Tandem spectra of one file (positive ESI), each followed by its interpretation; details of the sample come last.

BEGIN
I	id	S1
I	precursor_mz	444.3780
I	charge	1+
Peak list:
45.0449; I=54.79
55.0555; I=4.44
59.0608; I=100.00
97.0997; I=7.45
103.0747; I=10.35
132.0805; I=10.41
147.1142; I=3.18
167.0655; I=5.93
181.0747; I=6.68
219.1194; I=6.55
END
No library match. Candidate ion formulas, none certain: C24H50N3O4+ 0.29. By mass alone: 132.0805 C9H10N+, 59.0608 C2H7N2+. Retention time: 144.7 min.

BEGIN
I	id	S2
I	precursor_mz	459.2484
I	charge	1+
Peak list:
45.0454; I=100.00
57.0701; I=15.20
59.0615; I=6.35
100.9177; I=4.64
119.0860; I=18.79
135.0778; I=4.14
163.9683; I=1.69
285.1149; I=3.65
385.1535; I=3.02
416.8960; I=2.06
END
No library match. No confident formula. By mass alone: 119.0860 C9H11+, 57.0701 C4H9+. Retention time: 144.6 min.

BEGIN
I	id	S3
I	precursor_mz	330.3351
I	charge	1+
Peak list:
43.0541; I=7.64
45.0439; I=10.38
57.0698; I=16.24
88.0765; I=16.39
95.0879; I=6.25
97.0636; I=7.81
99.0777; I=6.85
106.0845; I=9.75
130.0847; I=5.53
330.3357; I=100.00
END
Best ion formula, uncertain: C20H44NO2+. Retention time: 144.9 min.

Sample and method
Organism: Homo sapiens
Mass spectrometer: 6545 Q-TOF LC/MS
Data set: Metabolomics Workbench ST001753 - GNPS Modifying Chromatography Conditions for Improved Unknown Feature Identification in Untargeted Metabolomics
